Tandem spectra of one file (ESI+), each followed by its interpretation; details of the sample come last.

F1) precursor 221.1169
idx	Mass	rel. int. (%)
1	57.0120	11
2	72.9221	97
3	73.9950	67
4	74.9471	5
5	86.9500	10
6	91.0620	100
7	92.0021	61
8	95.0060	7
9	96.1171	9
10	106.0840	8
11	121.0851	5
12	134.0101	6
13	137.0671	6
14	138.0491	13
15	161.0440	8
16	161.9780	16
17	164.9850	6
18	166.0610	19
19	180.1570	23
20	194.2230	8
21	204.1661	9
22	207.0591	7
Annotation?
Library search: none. No formula scored well. Eluted at 2167 s.

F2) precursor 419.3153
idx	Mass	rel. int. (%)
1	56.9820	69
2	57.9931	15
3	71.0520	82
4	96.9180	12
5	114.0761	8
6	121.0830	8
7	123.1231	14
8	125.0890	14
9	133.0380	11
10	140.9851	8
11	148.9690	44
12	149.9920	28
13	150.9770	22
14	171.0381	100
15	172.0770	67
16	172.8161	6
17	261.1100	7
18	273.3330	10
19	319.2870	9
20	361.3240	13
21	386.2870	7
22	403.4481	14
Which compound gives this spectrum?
Best ion formula, uncertain: C26H43O4+. Some main peaks are unassigned, so the spectrum may be mixed. Eluted at 2167 s.

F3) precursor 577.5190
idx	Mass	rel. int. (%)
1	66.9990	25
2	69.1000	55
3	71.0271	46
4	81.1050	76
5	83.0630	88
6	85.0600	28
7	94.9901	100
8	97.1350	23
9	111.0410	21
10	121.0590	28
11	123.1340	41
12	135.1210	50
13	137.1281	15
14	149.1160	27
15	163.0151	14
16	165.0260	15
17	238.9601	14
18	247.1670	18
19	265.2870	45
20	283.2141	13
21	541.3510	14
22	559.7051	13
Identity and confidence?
Best ion formula, uncertain: C37H69O4+. Eluted at 2167 s.

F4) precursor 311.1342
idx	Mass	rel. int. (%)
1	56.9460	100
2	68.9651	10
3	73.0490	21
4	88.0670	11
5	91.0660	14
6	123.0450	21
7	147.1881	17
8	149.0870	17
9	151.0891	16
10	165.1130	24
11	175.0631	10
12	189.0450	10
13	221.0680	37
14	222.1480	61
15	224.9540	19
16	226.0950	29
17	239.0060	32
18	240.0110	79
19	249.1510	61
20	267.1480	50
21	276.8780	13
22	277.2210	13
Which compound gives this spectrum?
Likely siloxane background ion. A better scan would help confirm this. Eluted at 2167 s.

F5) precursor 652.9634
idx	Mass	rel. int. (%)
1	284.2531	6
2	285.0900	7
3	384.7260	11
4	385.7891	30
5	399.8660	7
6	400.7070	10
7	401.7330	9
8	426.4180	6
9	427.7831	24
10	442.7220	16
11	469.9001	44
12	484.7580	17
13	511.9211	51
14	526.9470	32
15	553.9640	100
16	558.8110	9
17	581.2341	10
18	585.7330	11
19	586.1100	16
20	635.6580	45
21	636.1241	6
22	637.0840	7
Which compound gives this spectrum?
Likely inorganic or metal-containing ion. Eluted at 2167 s.

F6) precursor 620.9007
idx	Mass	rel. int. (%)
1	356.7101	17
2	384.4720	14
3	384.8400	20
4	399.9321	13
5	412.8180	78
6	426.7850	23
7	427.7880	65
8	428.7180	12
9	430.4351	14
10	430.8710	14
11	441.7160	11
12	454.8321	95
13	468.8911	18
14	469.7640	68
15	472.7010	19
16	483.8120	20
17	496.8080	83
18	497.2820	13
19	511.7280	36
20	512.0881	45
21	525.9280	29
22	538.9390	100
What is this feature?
Likely inorganic or metal-containing ion. Eluted at 2167 s.

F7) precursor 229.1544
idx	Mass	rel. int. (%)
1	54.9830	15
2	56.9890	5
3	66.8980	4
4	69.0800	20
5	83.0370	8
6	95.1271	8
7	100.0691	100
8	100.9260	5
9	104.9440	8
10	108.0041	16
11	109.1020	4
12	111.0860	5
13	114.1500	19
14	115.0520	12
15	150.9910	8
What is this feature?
Best ion formula, uncertain: C11H21N2O3+. A better scan would help confirm this. Some main peaks are unassigned, so the spectrum may be mixed. Eluted at 2167 s.

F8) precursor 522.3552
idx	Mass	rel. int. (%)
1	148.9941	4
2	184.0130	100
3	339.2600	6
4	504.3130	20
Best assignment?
The ion is C26H53NO7P+. Class: Glycerophospholipids. A better scan would help confirm this. Eluted at 2167 s.

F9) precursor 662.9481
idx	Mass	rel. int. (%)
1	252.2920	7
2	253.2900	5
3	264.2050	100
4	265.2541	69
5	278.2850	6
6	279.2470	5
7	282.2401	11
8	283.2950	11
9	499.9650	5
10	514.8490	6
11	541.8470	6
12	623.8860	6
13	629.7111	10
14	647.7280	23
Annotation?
Likely inorganic or metal-containing ion. A better scan would help confirm this. Eluted at 2167 s.

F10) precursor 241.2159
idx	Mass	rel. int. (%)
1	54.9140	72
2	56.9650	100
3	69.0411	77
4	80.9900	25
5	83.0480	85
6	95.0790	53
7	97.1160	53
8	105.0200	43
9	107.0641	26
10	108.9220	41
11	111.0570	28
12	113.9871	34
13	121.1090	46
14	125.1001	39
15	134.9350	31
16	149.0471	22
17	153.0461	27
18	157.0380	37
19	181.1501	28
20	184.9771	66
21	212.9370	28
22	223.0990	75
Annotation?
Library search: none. No formula scored well. Eluted at 2168 s.

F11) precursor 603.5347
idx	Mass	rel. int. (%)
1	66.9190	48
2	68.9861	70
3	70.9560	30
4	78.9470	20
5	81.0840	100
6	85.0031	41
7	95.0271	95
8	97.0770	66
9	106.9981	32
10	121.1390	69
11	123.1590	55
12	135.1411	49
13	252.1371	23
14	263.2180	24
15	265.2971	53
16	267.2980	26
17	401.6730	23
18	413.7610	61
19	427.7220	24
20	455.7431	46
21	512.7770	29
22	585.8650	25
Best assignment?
Best ion formula, uncertain: C39H71O4+. A better scan would help confirm this. Eluted at 2168 s.

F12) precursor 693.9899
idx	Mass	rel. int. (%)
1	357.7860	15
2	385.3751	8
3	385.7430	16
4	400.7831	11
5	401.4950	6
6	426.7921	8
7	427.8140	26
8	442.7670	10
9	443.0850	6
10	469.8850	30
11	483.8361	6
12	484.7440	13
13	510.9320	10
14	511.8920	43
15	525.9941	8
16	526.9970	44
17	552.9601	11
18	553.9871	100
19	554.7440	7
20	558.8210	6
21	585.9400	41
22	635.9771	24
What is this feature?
Likely inorganic or metal-containing ion. Eluted at 2168 s.

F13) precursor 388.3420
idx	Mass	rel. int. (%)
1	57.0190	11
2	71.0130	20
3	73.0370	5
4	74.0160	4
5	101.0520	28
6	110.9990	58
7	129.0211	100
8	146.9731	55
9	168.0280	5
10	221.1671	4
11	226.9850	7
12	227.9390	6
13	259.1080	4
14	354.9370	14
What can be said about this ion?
Best ion formula, uncertain: C22H46NO4+. Some main peaks are unassigned, so the spectrum may be mixed. Eluted at 2168 s.

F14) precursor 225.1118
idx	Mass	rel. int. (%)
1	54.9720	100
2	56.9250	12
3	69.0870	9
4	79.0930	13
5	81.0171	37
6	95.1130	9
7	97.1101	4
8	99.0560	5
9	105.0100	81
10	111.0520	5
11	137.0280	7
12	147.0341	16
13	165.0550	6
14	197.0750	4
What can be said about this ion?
The ion is C12H17O4+. A better scan would help confirm this. Eluted at 2168 s.

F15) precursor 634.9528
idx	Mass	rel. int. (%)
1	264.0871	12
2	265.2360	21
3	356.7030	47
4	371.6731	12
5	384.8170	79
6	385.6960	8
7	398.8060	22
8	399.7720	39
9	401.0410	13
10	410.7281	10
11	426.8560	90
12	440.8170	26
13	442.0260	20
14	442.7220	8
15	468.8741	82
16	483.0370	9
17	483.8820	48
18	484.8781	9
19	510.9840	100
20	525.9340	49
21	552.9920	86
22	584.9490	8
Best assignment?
Likely inorganic or metal-containing ion. Eluted at 2168 s.

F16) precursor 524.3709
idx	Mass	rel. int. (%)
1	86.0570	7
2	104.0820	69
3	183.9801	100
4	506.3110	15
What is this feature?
Best ion formula, uncertain: C26H55NO7P+. Eluted at 2168 s.

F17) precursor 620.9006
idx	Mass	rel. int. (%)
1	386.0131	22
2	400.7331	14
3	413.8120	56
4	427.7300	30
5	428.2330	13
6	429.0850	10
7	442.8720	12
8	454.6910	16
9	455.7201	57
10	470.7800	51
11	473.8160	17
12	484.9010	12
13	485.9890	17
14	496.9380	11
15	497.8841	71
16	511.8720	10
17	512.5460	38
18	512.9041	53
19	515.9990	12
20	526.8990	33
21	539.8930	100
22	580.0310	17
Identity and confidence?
Likely inorganic or metal-containing ion. Eluted at 2169 s.

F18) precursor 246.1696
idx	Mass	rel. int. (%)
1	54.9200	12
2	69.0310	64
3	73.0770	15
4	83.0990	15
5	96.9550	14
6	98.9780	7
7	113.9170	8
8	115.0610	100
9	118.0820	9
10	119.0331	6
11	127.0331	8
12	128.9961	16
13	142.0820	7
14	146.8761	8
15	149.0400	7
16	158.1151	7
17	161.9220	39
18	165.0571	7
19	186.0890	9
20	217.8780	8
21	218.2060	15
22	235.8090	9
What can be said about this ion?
Best ion formula, uncertain: C12H24NO4+. A better scan would help confirm this. Some main peaks are unassigned, so the spectrum may be mixed. Eluted at 2169 s.

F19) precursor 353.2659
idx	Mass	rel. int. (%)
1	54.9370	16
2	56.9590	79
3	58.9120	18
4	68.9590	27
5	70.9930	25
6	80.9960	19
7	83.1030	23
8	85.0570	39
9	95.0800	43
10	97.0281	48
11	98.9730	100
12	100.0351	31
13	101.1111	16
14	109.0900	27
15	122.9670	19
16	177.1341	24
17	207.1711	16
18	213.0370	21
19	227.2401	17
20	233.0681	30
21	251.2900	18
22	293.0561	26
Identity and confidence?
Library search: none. No formula scored well. Eluted at 2169 s.

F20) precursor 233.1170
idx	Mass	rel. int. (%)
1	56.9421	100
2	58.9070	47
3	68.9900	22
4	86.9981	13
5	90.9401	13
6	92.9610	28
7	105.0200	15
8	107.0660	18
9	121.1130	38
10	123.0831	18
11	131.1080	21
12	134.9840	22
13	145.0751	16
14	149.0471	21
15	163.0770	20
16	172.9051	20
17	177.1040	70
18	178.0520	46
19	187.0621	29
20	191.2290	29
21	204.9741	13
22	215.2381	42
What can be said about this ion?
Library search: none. No formula scored well. Eluted at 2169 s.

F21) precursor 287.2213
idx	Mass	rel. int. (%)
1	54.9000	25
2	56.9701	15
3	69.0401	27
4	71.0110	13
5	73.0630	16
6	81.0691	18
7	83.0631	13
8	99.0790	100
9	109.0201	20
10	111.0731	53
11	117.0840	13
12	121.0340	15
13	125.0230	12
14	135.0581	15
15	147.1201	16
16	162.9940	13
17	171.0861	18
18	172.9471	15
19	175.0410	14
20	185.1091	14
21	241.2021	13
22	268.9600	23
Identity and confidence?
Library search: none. No formula scored well. Eluted at 2169 s.

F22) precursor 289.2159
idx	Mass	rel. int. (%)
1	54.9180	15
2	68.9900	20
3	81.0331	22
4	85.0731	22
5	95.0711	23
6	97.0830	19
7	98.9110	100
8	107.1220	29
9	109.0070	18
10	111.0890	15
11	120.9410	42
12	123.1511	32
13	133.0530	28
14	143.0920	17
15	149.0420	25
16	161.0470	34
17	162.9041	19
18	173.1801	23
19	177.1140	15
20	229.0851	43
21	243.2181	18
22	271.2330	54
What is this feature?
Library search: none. No formula scored well. Eluted at 2169 s.

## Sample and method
Organism: Homo sapiens
Instrument: Orbitrap Eclipse
Preparation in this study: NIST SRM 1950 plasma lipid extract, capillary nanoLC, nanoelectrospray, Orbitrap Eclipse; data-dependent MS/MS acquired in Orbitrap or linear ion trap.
Method: MS/MS in quadrupole linear ion trap
Material: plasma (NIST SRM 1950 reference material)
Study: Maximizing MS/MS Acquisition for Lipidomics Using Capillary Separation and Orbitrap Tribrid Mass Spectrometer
